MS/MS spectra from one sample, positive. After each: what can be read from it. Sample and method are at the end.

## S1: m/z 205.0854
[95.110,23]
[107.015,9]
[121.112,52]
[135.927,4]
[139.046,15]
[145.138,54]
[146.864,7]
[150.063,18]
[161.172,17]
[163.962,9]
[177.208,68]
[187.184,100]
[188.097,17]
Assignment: Composition C12H13O3+; not identified further. A better scan would help confirm this. Some main peaks are unassigned, so the spectrum may be mixed. RT 28.9 min.

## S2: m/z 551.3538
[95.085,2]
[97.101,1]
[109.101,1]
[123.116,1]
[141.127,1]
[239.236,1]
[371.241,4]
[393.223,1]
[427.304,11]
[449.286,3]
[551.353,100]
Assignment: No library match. Candidate ion formulas, none certain: C29H52NaO8+, score 0.49; C35H51O3S+, score 0.34. By mass alone: 123.116 C9H15+, 109.101 C8H13+, 97.101 C7H13+, 95.085 C7H11+. RT 28.9 min.

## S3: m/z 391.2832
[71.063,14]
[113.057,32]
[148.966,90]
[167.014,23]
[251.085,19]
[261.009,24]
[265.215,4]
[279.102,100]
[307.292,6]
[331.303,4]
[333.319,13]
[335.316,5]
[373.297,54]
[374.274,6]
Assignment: Best ion formula, uncertain: C24H39O4+. A better scan would help confirm this. Some main peaks are unassigned, so the spectrum may be mixed. RT 29.0 min.

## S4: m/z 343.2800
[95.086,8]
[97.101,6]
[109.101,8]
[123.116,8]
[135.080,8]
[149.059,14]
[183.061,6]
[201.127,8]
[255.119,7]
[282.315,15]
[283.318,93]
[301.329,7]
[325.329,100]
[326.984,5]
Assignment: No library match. Formula: undetermined. By mass alone: 123.116 C9H15+, 109.101 C8H13+, 97.101 C7H13+, 95.086 C7H11+. RT 29.1 min.

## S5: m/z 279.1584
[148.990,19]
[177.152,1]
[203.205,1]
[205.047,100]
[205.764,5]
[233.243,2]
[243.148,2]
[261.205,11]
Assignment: Composition C16H23O4+; not identified further. A better scan would help confirm this. Some main peaks are unassigned, so the spectrum may be mixed. RT 29.3 min.

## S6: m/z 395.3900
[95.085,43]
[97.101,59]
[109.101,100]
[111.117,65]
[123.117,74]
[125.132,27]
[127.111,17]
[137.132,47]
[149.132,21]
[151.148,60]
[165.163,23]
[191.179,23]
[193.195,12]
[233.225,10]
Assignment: Main product ions: 123.117 C9H15+, 109.101 C8H13+. C26H51O2+; most likely C26H50O2 as [M+H]+. No structure assigned. RT 29.3 min.

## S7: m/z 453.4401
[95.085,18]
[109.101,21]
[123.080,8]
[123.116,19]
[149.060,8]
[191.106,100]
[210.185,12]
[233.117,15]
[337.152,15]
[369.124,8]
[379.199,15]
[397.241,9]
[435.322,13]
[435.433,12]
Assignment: Best ion formula, uncertain: C28H57N2O2+. A better scan would help confirm this. RT 29.5 min.

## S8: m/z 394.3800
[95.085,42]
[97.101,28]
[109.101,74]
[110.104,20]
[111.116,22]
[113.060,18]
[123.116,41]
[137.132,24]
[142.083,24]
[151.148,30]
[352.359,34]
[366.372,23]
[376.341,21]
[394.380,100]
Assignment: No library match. Formula: undetermined. By mass alone: 151.148 C11H19+, 123.116 C9H15+, 109.101 C8H13+, 97.101 C7H13+, 95.085 C7H11+. RT 29.6 min.

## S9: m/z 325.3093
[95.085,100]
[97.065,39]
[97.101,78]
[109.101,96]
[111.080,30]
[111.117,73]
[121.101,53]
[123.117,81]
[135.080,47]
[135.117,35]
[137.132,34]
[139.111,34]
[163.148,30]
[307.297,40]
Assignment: C21H41O2+; most likely C21H40O2 as [M+H]+. No structure assigned. RT 29.8 min.

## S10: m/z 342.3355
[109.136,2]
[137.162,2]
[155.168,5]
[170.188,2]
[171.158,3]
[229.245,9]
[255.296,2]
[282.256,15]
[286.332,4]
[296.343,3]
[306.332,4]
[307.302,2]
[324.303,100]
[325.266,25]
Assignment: Best ion formula, uncertain: C21H44NO2+. RT 29.9 min.

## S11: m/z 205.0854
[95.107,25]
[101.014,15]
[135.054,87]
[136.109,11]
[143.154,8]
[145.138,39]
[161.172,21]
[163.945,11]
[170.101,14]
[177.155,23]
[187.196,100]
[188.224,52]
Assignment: Composition C12H13O3+; not identified further. A better scan would help confirm this. Some main peaks are unassigned, so the spectrum may be mixed. RT 30.0 min.

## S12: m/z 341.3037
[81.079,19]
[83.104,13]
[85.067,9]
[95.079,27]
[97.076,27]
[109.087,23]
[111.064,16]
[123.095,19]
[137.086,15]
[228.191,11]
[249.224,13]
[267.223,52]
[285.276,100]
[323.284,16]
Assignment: Composition C21H41O3+; not identified further. A better scan would help confirm this. Some main peaks are unassigned, so the spectrum may be mixed. RT 30.5 min.

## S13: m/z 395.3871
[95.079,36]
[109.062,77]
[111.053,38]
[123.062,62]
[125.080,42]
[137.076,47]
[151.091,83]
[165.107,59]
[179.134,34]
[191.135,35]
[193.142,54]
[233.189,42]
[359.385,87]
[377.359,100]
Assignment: Composition C26H51O2+; not identified further. A better scan would help confirm this. Some main peaks are unassigned, so the spectrum may be mixed. RT 30.6 min.

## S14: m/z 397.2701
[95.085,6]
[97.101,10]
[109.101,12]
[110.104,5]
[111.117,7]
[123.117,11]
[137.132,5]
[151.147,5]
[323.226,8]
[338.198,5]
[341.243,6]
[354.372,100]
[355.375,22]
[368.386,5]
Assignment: Composition C21H42KO4+; not identified further. This ion alone may not settle the call. RT 30.7 min.

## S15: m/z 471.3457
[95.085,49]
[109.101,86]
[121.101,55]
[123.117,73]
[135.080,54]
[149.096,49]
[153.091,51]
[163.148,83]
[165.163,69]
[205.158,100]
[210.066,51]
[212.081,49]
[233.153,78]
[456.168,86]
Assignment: Main product ions: 233.153 C15H21O2+, 205.158 C14H21O+, 165.163 C12H21+, 163.148 C12H19+, 123.117 C9H15+, 109.101 C8H13+. C30H47O4+; most likely C30H46O4 as [M+H]+. No structure assigned. RT 31.0 min.

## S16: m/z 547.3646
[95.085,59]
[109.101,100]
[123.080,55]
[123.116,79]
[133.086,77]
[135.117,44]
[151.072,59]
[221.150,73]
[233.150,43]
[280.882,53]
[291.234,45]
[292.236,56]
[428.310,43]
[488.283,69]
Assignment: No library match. Formula: undetermined. By mass alone: 135.117 C10H15+, 123.116 C9H15+, 109.101 C8H13+, 95.085 C7H11+. RT 31.1 min.

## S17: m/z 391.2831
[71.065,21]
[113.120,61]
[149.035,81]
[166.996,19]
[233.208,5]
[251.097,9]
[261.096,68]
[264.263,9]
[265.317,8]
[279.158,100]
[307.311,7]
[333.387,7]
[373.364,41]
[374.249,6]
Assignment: Best ion formula, uncertain: C24H39O4+. Some main peaks are unassigned, so the spectrum may be mixed. RT 31.1 min.

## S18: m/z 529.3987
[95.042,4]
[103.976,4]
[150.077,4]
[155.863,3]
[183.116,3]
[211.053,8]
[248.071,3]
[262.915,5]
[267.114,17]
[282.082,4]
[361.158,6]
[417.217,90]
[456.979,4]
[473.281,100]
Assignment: Composition C32H53N2O4+; not identified further. This ion alone may not settle the call. Some main peaks are unassigned, so the spectrum may be mixed. RT 31.3 min.

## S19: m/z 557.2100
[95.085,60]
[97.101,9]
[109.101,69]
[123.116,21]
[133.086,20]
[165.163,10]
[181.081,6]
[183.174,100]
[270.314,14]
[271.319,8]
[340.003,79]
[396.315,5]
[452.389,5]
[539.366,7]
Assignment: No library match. Formula: undetermined. By mass alone: 165.163 C12H21+, 133.086 C6H13O3+, 123.116 C9H15+, 109.101 C8H13+, 95.085 C7H11+. RT 31.5 min.

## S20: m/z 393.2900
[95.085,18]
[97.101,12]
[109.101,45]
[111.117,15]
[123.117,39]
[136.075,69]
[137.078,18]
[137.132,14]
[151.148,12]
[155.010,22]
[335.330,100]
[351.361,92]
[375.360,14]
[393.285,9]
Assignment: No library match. Formula: undetermined. By mass alone: 137.132 C10H17+, 123.117 C9H15+, 111.117 C8H15+, 109.101 C8H13+, 95.085 C7H11+. RT 32.1 min.

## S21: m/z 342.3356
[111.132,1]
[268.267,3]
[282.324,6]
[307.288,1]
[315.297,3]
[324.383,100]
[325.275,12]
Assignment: Best ion formula, uncertain: C21H44NO2+. Some main peaks are unassigned, so the spectrum may be mixed. RT 32.1 min.

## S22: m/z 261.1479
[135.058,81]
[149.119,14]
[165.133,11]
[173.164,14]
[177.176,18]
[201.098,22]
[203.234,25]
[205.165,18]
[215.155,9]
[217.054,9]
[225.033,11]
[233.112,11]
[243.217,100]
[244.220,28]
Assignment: Best ion formula, uncertain: C16H21O3+. A better scan would help confirm this. Some main peaks are unassigned, so the spectrum may be mixed. RT 32.2 min.

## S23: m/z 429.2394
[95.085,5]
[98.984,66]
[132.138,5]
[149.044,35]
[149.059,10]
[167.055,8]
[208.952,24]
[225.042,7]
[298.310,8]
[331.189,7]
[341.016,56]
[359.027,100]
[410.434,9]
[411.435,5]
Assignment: Likely siloxane background ion. RT 32.2 min.

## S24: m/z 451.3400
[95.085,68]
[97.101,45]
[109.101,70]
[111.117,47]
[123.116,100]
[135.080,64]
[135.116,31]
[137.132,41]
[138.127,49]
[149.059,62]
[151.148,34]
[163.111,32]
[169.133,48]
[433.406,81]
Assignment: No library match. Formula: undetermined. By mass alone: 138.127 C9H16N+, 123.116 C9H15+, 111.117 C8H15+, 109.101 C8H13+, 95.085 C7H11+. RT 32.3 min.

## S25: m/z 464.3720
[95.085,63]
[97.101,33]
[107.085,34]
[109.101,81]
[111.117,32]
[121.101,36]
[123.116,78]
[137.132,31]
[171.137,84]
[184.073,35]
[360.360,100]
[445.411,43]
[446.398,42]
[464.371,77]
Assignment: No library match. Candidate ion formulas, none certain: C28H50NO4+, score 0.74. By mass alone: 123.116 C9H15+, 121.101 C9H13+, 109.101 C8H13+, 107.085 C8H11+, 95.085 C7H11+. RT 32.4 min.

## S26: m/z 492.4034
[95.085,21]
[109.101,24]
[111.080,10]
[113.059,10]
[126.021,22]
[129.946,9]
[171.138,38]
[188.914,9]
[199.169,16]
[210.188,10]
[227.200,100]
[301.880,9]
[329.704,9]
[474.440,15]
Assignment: Main product ions: 227.200 C14H27O2+, 199.169 C12H23O2+, 171.138 C10H19O2+, 113.059 C6H9O2+, 109.101 C8H13+, 95.085 C7H11+. Best ion formula, uncertain: C30H54NO4+. RT 32.4 min.

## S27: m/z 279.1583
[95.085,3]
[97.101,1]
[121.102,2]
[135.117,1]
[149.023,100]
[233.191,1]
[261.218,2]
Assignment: Tentatively Dibutyl phthalate, CCCCOC(=O)c1ccccc1C(=O)OCCCC or a related isomer (C16H22O4, [M+H]+). Likely class: Benzene and substituted derivatives. RT 32.4 min.
Chance of each structure for C16H22O4 [M+H]+: Dibutyl phthalate, CCCCOC(=O)c1ccccc1C(=O)OCCCC: 52%; Diisobutyl phthalate, CC(C)COC(=O)c1ccccc1C(=O)OCC(C)C: 7%; MEHP, CCCCC(CC)COC(=O)c1ccccc1C(=O)O: 5%; other: 36%

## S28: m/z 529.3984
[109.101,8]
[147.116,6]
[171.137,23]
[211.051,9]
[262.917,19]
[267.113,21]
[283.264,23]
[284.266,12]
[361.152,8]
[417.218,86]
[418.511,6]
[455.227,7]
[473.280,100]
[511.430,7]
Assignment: Best ion formula, uncertain: C32H53N2O4+. A better scan would help confirm this. Some main peaks are unassigned, so the spectrum may be mixed. RT 32.5 min.

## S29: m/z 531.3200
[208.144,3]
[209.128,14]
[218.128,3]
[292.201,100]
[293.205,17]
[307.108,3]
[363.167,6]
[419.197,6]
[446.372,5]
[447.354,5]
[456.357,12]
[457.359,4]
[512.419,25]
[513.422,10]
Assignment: Best ion formula, uncertain: C34H39N6+. A better scan would help confirm this. RT 32.5 min.

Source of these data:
Organism: Homo sapiens
Mass spectrometer: LTQ Orbitrap Velos
Method: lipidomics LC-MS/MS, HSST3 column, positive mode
Material: primary lung fibroblasts
Treatment: mock infection (control)
Time: 0 h
Project: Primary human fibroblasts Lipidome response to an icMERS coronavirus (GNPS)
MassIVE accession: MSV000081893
